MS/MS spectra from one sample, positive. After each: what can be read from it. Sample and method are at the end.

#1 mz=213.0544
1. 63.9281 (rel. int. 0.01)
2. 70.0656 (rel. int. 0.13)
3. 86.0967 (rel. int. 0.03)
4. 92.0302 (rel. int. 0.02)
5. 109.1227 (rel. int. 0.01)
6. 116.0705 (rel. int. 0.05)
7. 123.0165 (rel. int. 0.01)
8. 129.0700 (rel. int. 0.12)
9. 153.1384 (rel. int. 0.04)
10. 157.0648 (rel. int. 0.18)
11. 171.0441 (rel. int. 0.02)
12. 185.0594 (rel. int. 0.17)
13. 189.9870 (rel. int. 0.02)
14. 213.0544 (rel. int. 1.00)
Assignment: Precursor loses CO to 185.0594, C2H2O to 171.0441. Fragments with one fitting formula: 157.0648 C11H9O+, 116.0705 C5H10NO2+, 70.0656 C4H8N+. Often a marker: 70.0656 (proline immonium); isomers are possible. No formula scored well. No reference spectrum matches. RT 8.9 min.

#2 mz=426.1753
1. 69.0341 (rel. int. 0.02)
2. 81.0341 (rel. int. 0.08) = C5H5O+
3. 81.0704 (rel. int. 0.56) = C6H9+
4. 85.0289 (rel. int. 0.05) = C4H5O2+
5. 85.0655 (rel. int. 0.05) = C5H9O+
6. 97.0288 (rel. int. 0.08) = C5H5O2+
7. 109.0286 (rel. int. 0.05) = C6H5O2+
8. 109.0651 (rel. int. 0.89) = C7H9O+
9. 120.0445 (rel. int. 0.36) = C7H6NO+
10. 127.0313 (rel. int. 0.02)
11. 127.0390 (rel. int. 0.10) = C6H7O3+
12. 127.0754 (rel. int. 1.00) = C7H11O2+
13. 134.0607 (rel. int. 0.03)
14. 138.0549 (rel. int. 0.22) = C7H8NO2+
15. 145.0490 (rel. int. 0.02)
16. 146.0236 (rel. int. 0.15)
17. 148.0392 (rel. int. 0.02)
18. 150.0556 (rel. int. 0.03)
19. 152.0708 (rel. int. 0.10) = C8H10NO2+
20. 162.0548 (rel. int. 0.10) = C9H8NO2+
21. 180.0656 (rel. int. 0.05) = C9H10NO3+
22. 184.0753 (rel. int. 0.03)
23. 186.0548 (rel. int. 0.10) = C11H8NO2+
24. 200.0707 (rel. int. 0.03)
25. 204.0662 (rel. int. 0.02)
26. 210.0554 (rel. int. 0.06) = C13H8NO2+
27. 216.0643 (rel. int. 0.03)
28. 228.0653 (rel. int. 0.80) = C13H10NO3+
29. 235.1079 (rel. int. 0.04)
30. 246.0760 (rel. int. 0.09) = C13H12NO4+
31. 253.1186 (rel. int. 0.04)
32. 264.0873 (rel. int. 0.05) = C13H14NO5+
Assignment: Tentative composition C20H28NO9+. RT 8.8 min.

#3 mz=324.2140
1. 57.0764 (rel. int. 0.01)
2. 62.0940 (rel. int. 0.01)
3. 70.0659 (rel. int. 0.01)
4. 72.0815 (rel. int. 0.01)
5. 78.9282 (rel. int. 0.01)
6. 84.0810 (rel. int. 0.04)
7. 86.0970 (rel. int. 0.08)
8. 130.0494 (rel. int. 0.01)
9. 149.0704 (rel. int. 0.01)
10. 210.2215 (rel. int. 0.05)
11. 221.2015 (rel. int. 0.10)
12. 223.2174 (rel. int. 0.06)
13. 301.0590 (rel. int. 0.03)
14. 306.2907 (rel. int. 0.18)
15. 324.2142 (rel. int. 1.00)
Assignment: Ion formula C16H31NNaO4+; adduct and structure open. Another ion of the same compound would help confirm this. RT 8.8 min.

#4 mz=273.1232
1. 62.0608 (rel. int. 0.31) = C2H8NO+
2. 69.0707 (rel. int. 0.05) = C5H9+
3. 81.0707 (rel. int. 0.06) = C6H9+
4. 84.0811 (rel. int. 0.05) = C5H10N+
5. 103.0548 (rel. int. 0.26) = C8H7+
6. 107.0494 (rel. int. 0.21) = C7H7O+
7. 125.0711 (rel. int. 1.00) = C6H9N2O+
8. 131.0491 (rel. int. 0.62) = C9H7O+
9. 149.0596 (rel. int. 0.09) = C9H9O2+
10. 158.0965 (rel. int. 0.06) = C11H12N+
11. 185.0272 (rel. int. 0.05)
12. 209.0092 (rel. int. 0.05)
13. 227.1183 (rel. int. 0.18) = C14H15N2O+ (loss of CH2O2)
14. 231.1113 (rel. int. 0.08)
15. 237.1683 (rel. int. 0.13)
16. 244.0438 (rel. int. 0.05)
17. 255.1777 (rel. int. 0.28)
18. 273.1239 (rel. int. 0.54) = precursor
Assignment: C15H17N2O3+; most likely C15H16N2O3 as [M+H]+. No structure assigned. RT 8.9 min.

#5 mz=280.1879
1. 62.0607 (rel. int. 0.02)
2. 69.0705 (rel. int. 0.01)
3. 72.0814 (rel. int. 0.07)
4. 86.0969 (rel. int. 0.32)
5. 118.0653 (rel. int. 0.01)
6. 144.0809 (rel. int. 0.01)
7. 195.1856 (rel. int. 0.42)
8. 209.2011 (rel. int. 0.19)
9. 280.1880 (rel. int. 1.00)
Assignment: Ion formula C14H27NNaO3+; adduct and structure open. Another ion of the same compound would help confirm this. RT 8.9 min.

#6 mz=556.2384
1. 80.0512 (rel. int. 0.05)
2. 81.0706 (rel. int. 0.19) = C6H9+
3. 95.0496 (rel. int. 0.23) = C6H7O+
4. 100.9715 (rel. int. 0.05)
5. 109.0650 (rel. int. 0.47) = C7H9O+
6. 113.0601 (rel. int. 0.12) = C6H9O2+
7. 120.0446 (rel. int. 0.24) = C7H6NO+
8. 127.0755 (rel. int. 1.00) = C7H11O2+
9. 138.0547 (rel. int. 0.54) = C7H8NO2+
10. 228.0668 (rel. int. 0.19) = C13H10NO3+
11. 235.8827 (rel. int. 0.06)
12. 250.1074 (rel. int. 0.09) = C13H16NO4+
13. 280.1924 (rel. int. 0.05) = C16H26NO3+
14. 524.2455 (rel. int. 0.11)
Assignment: [M+H]+ of C26H37NO12; a weak lead is CC(CCC=CC(=O)OCC1OC(OC(=O)c2ccccc2N)C(O)C(O)C1O)OC1OC(C)C(O)CC1O or something close to it. RT 8.9 min.
Possible structures for C26H37NO12 [M+H]+ (probability): CC(CCC=CC(=O)OCC1OC(OC(=O)c2ccccc2N)C(O)C(O)C1O)OC1OC(C)C(O)CC1O 0.58; none of these 0.42

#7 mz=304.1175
1. 62.0608 (rel. int. 0.96) = C2H8NO+
2. 69.0705 (rel. int. 0.05) = C5H9+
3. 81.0703 (rel. int. 0.04)
4. 85.0290 (rel. int. 0.14) = C4H5O2+
5. 86.0970 (rel. int. 0.04) = C5H12N+
6. 95.0858 (rel. int. 0.05) = C7H11+
7. 97.0289 (rel. int. 0.05) = C5H5O2+
8. 97.1018 (rel. int. 0.04)
9. 103.0393 (rel. int. 0.08) = C4H7O3+
10. 115.0392 (rel. int. 0.06) = C5H7O3+
11. 118.0653 (rel. int. 0.09) = C8H8N+
12. 127.0394 (rel. int. 0.06) = C6H7O3+
13. 130.0652 (rel. int. 1.00) = C9H8N+
14. 132.0808 (rel. int. 0.04)
15. 144.0444 (rel. int. 0.06) = C9H6NO+
16. 156.0809 (rel. int. 0.14) = C11H10N+
17. 158.0602 (rel. int. 0.46) = C10H8NO+
18. 160.0762 (rel. int. 0.04) = C10H10NO+
19. 168.0807 (rel. int. 0.06) = C12H10N+
20. 170.0604 (rel. int. 0.06) = C11H8NO+
21. 170.0965 (rel. int. 0.10) = C12H12N+
22. 172.0760 (rel. int. 0.11) = C11H10NO+
23. 180.0807 (rel. int. 0.09) = C13H10N+
24. 184.0757 (rel. int. 0.18) = C12H10NO+
25. 188.0695 (rel. int. 0.04)
26. 198.0914 (rel. int. 0.33) = C13H12NO+
27. 202.0867 (rel. int. 0.07) = C12H12NO2+
28. 208.0756 (rel. int. 0.13) = C14H10NO+ (loss of C2H8O4)
29. 226.0862 (rel. int. 0.70) = C14H12NO2+ (loss of C2H6O3)
30. 226.1084 (rel. int. 0.04)
31. 244.0966 (rel. int. 0.19) = C14H14NO3+ (loss of C2H4O2)
32. 268.1514 (rel. int. 0.04)
33. 268.2271 (rel. int. 0.34)
34. 269.2114 (rel. int. 0.06)
35. 286.1071 (rel. int. 0.06)
36. 304.1193 (rel. int. 0.10) = precursor
Assignment: Tentative composition C16H18NO5+. RT 8.9 min.

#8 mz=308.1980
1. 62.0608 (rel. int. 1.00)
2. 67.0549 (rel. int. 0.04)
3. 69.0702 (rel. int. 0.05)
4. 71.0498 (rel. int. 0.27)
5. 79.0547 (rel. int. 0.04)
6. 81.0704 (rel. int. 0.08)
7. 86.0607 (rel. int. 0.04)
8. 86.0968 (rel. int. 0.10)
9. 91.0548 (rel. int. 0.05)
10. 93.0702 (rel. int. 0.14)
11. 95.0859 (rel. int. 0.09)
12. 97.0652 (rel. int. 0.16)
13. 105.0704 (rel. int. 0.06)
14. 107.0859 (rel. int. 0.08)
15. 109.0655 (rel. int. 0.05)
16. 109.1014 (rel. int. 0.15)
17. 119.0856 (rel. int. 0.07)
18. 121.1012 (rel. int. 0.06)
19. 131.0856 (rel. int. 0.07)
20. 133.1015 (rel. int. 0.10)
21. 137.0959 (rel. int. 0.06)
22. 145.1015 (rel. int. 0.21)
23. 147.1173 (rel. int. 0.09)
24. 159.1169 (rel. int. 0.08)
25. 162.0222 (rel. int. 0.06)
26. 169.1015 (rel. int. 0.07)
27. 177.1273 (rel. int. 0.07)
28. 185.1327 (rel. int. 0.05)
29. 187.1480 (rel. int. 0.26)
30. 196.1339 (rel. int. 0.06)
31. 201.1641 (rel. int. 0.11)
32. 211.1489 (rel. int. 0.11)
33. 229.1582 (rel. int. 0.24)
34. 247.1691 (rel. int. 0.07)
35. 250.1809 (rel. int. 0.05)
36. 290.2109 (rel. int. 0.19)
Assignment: Fragments with one fitting formula: 169.1015 C13H13+, 159.1169 C12H15+, 147.1173 C11H15+, 145.1015 C11H13+, 133.1015 C10H13+, 131.0856 C10H11+, 121.1012 C9H13+, 119.0856 C9H11+, 109.1014 C8H13+, 107.0859 C8H11+, 105.0704 C8H9+, 97.0652 C6H9O+, 95.0859 C7H11+, 93.0702 C7H9+, 86.0968 C5H12N+, 81.0704 C6H9+, 71.0498 C4H7O+. No formula scored well. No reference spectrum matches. RT 8.8 min.

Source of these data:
Sample origin: Caenorhabditis elegans
Acquired on: Q Exactive HF
Sample metadata: genotype: wild type (N2); material: spent medium (exo-metabolome); method: MS2 acquisition: top5
Title: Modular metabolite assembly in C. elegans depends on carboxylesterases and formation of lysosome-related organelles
